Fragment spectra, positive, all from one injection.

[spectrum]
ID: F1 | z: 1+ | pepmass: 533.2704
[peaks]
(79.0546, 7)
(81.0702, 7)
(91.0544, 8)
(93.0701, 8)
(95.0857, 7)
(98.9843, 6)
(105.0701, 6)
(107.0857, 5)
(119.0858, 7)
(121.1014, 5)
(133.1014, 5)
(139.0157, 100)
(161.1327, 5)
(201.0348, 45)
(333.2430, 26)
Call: Small ions: 95.0857 C7H11+, 93.0701 C7H9+, 91.0544 C7H7+. Ranked ion formulas (unconfirmed): C26H46O7PS+, score 0.10. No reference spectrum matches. It comes off at 9.4 min.

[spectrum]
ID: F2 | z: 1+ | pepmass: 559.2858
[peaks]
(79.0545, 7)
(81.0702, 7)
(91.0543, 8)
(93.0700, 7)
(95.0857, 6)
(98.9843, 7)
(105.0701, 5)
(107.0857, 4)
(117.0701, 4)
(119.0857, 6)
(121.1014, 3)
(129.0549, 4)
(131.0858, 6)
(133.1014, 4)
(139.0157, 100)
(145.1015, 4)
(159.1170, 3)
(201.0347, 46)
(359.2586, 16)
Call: Ion formula probably C28H48O7PS+. It comes off at 9.7 min.

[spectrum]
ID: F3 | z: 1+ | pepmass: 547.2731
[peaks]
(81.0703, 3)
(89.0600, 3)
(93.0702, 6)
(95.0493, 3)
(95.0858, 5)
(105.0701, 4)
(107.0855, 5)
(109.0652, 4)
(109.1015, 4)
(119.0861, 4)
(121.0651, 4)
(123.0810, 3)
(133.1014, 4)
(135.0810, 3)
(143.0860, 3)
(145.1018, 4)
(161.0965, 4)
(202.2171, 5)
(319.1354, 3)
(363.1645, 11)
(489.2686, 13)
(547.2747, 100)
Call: Small ions: 107.0855 C8H11+, 95.0858 C7H11+, 93.0702 C7H9+. No formula scored well. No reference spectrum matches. It comes off at 8.1 min.

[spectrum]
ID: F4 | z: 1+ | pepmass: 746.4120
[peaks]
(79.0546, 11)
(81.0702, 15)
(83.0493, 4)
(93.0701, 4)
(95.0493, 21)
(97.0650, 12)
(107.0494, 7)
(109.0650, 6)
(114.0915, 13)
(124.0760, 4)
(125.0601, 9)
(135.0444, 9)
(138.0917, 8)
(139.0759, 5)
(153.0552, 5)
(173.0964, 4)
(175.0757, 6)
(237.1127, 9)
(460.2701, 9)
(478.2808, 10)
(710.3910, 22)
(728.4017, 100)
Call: Mass differences fit H2O to 728.4017, 2 H2O to 710.3910. C40H60NO12+; most likely C40H59NO12 as [M+H]+. No structure assigned. It comes off at 6.8 min.

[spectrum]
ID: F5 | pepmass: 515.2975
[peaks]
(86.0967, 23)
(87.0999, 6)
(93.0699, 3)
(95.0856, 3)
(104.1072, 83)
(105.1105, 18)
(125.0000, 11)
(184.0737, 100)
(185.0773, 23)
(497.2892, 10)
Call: Tentatively the lipid LPC 18:5 (C26H44NO7P, [M+H]+). What was isolated is the M+1 isotope of that ion. It comes off at 9.4 min.

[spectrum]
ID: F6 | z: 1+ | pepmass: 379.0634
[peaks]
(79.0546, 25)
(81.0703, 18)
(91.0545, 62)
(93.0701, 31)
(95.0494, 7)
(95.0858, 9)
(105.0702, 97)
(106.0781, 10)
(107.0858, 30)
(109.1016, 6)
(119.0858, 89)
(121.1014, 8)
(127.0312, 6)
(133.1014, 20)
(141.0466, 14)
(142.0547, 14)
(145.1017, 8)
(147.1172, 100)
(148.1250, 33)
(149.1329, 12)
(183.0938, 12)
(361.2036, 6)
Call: Small ions: 147.1172 C11H15+, 119.0858 C9H11+, 105.0702 C8H9+. No formula scored well. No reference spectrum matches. It comes off at 8.0 min.

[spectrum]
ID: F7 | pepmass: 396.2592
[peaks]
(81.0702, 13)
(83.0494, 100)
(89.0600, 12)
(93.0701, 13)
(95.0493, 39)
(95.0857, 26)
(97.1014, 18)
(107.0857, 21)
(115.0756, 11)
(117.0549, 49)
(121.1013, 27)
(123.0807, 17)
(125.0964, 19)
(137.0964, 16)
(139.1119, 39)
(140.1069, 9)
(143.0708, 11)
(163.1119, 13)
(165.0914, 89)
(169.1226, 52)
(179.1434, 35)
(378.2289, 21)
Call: Small ions: 169.1226 C10H17O2+, 165.0914 C10H13O2+, 83.0494 C5H7O+. Ranked ion formulas (unconfirmed): C18H38NO8+, score 0.74. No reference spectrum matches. It comes off at 8.8 min.

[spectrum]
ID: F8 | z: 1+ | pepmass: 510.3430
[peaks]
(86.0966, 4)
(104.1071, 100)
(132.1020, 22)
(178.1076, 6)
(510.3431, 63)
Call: [M+H]+ of C28H47NO7; probably LDGCC 18:4, CCC=CCC=CCC=CCC=CCCCCC(=O)OCC(O)COC(OCC[N+](C)(C)C)C(=O)[O-] or a near isomer. It comes off at 9.7 min.
Possible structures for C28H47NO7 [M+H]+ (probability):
LDGCC 18:4, CCC=CCC=CCC=CCC=CCCCCC(=O)OCC(O)COC(OCC[N+](C)(C)C)C(=O)[O-], p=78%
something else, p=22%

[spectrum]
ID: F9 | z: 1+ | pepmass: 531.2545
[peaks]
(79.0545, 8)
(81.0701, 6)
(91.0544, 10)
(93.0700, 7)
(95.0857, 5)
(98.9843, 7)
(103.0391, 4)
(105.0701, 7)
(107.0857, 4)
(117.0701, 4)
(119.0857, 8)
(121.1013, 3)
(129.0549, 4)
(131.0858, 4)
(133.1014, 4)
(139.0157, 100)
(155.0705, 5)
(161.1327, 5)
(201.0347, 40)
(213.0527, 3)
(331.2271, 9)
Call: Small ions: 119.0857 C9H11+, 91.0544 C7H7+, 79.0545 C6H7+. Ranked ion formulas (unconfirmed): C26H44O7PS+, score 0.10. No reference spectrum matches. It comes off at 9.3 min.

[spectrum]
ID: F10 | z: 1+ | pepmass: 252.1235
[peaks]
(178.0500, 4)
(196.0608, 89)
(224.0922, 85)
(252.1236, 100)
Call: Mass differences fit C2H4 to 224.0922, C4H8 to 196.0608. Likely CCOC(=O)c1cc(C(=O)OCC)c(C)nc1C (C13H17NO4, [M+H]+). Class: Pyridines and derivatives. It comes off at 8.9 min.
Possible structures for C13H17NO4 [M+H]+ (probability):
CCOC(=O)c1cc(C(=O)OCC)c(C)nc1C, p=73%
diethyl 2-ethylpyridine-3,5-dicarboxylate, CCOC(=O)c1cnc(CC)c(C(=O)OCC)c1, p=8%
something else, p=19%

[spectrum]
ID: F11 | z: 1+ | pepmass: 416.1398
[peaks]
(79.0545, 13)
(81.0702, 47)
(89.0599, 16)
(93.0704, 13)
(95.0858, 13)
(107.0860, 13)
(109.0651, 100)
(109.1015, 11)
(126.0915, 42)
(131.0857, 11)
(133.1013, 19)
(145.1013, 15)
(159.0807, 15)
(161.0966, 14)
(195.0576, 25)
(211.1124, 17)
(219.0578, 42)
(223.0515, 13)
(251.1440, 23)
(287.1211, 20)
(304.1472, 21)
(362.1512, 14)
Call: Ion formula probably C20H28Cl2NO4+. It comes off at 8.8 min.

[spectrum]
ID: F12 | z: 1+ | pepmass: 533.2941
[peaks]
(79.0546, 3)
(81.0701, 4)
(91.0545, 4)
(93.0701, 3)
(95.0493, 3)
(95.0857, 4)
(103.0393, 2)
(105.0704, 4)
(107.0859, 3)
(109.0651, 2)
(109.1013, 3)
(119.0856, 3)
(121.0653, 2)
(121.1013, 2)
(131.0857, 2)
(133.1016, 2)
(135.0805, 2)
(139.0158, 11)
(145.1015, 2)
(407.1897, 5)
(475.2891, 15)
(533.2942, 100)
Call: C24H46NaO11+; most likely C24H46O11 as [M+Na]+. No structure assigned. This ion alone may not settle the call. It comes off at 9.4 min.

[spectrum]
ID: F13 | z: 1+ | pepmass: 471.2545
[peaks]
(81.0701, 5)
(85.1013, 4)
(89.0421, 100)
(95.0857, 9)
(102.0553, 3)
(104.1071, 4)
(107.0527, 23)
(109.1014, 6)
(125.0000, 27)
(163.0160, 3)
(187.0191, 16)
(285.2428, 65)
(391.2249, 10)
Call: Ion formula probably C21H44O7PS+. It comes off at 9.7 min.

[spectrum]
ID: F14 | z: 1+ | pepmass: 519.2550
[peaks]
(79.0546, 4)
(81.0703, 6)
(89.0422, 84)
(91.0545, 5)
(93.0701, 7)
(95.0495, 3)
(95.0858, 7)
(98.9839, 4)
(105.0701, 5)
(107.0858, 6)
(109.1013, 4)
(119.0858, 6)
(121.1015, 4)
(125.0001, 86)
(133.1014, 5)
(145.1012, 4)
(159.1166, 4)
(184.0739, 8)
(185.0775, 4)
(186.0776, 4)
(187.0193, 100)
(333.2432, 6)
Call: Ion formula probably C25H44O7PS+. It comes off at 9.4 min.

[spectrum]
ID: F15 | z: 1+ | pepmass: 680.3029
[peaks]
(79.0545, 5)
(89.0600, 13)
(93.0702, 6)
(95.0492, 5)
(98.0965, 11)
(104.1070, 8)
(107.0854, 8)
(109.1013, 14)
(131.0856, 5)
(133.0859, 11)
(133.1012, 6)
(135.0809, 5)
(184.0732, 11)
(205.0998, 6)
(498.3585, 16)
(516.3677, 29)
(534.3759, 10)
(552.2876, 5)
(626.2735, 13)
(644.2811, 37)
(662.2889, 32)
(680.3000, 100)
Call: Mass differences fit 2 H2O to 644.2811. Small ions: 109.1013 C8H13+, 98.0965 C6H12N+, 89.0600 C4H9O2+. No formula scored well. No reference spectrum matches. It comes off at 9.0 min.

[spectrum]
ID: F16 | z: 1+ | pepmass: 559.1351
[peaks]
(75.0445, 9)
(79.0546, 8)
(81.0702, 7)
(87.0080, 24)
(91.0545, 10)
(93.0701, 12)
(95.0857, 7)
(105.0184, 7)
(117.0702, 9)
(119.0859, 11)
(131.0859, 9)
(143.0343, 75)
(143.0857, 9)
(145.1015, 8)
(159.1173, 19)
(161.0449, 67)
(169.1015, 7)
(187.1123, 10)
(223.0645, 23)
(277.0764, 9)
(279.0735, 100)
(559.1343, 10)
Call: Small ions: 161.0449 C6H9O5+, 143.0343 C6H7O4+, 87.0080 C3H3O3+. Ranked ion formulas (unconfirmed): C29H23N2O10+, score 0.26. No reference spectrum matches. It comes off at 7.9 min.

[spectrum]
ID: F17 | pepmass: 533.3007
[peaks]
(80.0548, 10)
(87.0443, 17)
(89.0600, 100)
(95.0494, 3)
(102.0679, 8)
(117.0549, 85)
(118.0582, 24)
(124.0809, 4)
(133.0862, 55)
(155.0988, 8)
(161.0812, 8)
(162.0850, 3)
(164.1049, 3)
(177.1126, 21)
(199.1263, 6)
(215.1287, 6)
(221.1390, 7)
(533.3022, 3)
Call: Ion formula probably C22H46NO13+. What was isolated is the M+1 isotope of that ion. It comes off at 5.6 min.

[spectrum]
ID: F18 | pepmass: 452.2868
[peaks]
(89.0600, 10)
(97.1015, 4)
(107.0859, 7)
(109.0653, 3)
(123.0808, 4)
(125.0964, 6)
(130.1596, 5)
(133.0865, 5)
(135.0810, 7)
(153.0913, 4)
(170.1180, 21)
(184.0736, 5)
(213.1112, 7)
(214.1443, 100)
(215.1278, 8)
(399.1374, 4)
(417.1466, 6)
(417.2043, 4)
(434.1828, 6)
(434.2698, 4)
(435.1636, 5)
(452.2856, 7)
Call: Small ions: 170.1180 C9H16NO2+, 107.0859 C8H11+, 89.0600 C4H9O2+. Ranked ion formulas (unconfirmed): C21H42NO9+, score 0.24. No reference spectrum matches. It comes off at 5.6 min.

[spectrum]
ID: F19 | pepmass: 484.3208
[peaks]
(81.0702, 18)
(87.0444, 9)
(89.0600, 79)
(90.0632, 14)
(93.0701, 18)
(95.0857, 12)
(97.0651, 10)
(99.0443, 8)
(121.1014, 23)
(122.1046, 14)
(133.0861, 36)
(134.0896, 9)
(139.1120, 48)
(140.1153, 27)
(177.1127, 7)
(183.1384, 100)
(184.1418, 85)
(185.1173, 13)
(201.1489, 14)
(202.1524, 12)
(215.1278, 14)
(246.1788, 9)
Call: C23H47O10+; most likely C23H46O10 as [M+H]+. No structure assigned. What was isolated is the M+1 isotope of that ion. It comes off at 6.9 min.

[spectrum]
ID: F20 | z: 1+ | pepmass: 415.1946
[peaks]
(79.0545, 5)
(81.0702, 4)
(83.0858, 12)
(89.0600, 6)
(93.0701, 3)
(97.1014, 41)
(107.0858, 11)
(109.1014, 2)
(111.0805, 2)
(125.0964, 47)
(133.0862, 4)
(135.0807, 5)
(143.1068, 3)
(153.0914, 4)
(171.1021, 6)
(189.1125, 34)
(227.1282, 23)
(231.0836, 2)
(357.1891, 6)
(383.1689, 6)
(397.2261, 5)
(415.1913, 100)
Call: Mass differences fit CH4O to 383.1689. Small ions: 125.0964 C8H13O+, 97.1014 C7H13+, 83.0858 C6H11+. Ranked ion formulas (unconfirmed): C24H31O4S+, score 0.74. Top candidate: [M+H]+ of C24H30O4S. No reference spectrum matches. It comes off at 7.9 min.

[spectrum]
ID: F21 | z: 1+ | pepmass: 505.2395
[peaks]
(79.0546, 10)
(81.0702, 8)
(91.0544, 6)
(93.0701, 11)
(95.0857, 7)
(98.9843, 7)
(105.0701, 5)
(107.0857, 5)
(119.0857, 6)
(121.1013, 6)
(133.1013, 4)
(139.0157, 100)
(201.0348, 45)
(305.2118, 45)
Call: Small ions: 93.0701 C7H9+, 81.0702 C6H9+, 79.0546 C6H7+. No formula scored well. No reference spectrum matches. It comes off at 8.6 min.

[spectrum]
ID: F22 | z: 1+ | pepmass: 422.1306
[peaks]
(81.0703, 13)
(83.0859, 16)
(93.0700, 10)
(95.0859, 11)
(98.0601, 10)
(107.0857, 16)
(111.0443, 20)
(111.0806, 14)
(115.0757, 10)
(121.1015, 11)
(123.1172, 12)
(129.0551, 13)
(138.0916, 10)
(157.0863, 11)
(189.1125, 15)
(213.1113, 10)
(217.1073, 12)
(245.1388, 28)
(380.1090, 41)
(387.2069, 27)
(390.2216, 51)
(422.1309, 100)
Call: Small ions: 111.0443 C6H7O2+, 107.0857 C8H11+, 83.0859 C6H11+. No formula scored well. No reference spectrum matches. It comes off at 8.6 min.

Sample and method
Source given for the study: environmental samples
MS platform: Q Exactive
Preparation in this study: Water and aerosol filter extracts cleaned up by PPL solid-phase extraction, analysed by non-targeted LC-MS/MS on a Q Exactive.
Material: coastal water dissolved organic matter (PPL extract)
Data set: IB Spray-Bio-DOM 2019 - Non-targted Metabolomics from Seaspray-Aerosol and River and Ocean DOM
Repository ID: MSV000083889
